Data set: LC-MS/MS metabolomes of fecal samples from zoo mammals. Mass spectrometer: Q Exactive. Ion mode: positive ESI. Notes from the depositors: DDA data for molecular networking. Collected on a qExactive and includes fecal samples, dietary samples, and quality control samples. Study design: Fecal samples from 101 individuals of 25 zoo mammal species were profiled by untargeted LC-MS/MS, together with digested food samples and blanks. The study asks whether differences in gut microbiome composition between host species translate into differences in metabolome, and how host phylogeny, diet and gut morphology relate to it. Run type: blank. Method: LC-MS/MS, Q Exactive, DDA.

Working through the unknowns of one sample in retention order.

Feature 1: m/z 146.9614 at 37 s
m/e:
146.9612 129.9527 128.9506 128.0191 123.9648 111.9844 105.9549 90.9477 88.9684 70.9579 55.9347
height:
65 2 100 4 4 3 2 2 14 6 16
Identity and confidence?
Likely inorganic or metal-containing ion. (p = 0.80)

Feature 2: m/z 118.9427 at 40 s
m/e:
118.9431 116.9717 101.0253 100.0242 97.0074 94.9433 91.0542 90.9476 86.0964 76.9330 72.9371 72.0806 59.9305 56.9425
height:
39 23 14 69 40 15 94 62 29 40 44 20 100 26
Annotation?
Likely inorganic or metal-containing ion. (p = 0.80)

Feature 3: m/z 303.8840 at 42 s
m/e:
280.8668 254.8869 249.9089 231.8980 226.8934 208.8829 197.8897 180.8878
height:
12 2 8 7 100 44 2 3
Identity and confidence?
Likely inorganic or metal-containing ion. (p = 0.80)

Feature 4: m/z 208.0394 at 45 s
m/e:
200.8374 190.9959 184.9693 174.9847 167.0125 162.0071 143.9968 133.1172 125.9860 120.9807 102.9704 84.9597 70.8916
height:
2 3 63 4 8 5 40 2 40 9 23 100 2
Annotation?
Likely calcium adduct ion: CaC7H10N3O2+. (p = 0.66)

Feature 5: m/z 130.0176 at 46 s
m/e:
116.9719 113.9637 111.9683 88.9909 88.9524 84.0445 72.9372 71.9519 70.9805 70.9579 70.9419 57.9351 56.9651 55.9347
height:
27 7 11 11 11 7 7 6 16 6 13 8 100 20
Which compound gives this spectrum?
Likely inorganic or metal-containing ion. (p = 0.65)

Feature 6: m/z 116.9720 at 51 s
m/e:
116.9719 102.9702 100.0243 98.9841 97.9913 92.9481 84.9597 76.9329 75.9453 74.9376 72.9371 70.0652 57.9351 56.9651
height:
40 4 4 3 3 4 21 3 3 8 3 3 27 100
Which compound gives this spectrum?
Likely inorganic or metal-containing ion. (p = 0.80)

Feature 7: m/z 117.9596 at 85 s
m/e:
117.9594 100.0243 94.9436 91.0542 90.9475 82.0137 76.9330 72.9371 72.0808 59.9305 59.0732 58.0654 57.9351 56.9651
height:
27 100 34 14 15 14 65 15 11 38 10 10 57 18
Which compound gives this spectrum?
Neutral losses: HCN to 90.9475, CH3NO to 72.9371. Formula: undetermined. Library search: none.

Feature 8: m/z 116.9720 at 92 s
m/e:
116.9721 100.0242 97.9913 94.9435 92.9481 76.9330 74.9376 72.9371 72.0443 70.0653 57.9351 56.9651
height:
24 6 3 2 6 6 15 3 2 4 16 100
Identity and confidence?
Likely inorganic or metal-containing ion. (p = 0.80)
